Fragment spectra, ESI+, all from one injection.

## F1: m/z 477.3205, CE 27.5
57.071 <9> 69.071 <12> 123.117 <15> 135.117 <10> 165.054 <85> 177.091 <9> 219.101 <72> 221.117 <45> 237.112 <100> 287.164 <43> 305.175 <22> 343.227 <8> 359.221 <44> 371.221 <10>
Ion C28H45O6+, likely [M+H]+ of C28H44O6; structure open. Confidence 0.82.
Fragment ions: 359.221 C22H31O4+ | 343.227 C22H31O3+ | 305.175 C18H25O4+ | 287.164 C18H23O3+ | 237.112 C13H17O4+ | 221.117 C13H17O3+ | 219.101 C13H15O3+ | 177.091 C11H13O2+ | 165.054 C9H9O3+ | 135.117 C10H15+ | 123.117 C9H15+ | 69.071 C5H9+ | 57.071 C4H9+

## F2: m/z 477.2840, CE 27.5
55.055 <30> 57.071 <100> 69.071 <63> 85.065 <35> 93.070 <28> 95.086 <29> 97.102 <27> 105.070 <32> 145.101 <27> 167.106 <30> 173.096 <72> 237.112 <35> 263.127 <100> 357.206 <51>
Ion C27H41O7+, likely [M+H]+ of C27H40O7; structure open. Confidence 0.84.
Candidates for C27H40O7 [M+H]+, with the chance of each: Chipericumin B, CCC(C)C(=O)C1=C2OC(C(C)(C)O)CC2(C)C(=O)C2(CC3C(CCC3(C)O)C(C)(O)C2)C1=O (0.44) | CCC(C)C(=O)C1=C(O)C(C)(CC=C(C)C)C(=O)C2(CC3C(C(O)CC3(C)O)C(C)(O)C2)C1=O (in silico) (0.05) | something else (0.51)
Fragment ions: 357.206 C22H29O4+ | 263.127 C15H19O4+ | 237.112 C13H17O4+ | 173.096 C12H13O+ | 167.106 C10H15O2+ | 145.101 C11H13+ | 105.070 C8H9+ | 97.102 C7H13+ | 95.086 C7H11+ | 93.070 C7H9+ | 85.065 C5H9O+ | 69.071 C5H9+ | 57.071 C4H9+ | 55.055 C4H7+

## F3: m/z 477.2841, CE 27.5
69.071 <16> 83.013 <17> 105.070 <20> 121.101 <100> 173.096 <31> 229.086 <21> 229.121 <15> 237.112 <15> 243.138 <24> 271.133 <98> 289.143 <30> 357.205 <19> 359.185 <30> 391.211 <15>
Tentative composition C27H41O7+. Confidence 0.80.
Fragment ions: 391.211 C22H31O6+ loss of C5H10O | 359.185 C21H27O5+ | 357.205 C22H29O4+ | 289.143 C17H21O4+ | 271.133 C17H19O3+ | 243.138 C16H19O2+ | 237.112 C13H17O4+ | 229.086 C14H13O3+ | 173.096 C12H13O+ | 121.101 C9H13+ | 105.070 C8H9+ | 83.013 C4H3O2+ | 69.071 C5H9+

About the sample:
Organism listed for the study: Hypericum longistylum
Mass spectrometer: Q Exactive
Title: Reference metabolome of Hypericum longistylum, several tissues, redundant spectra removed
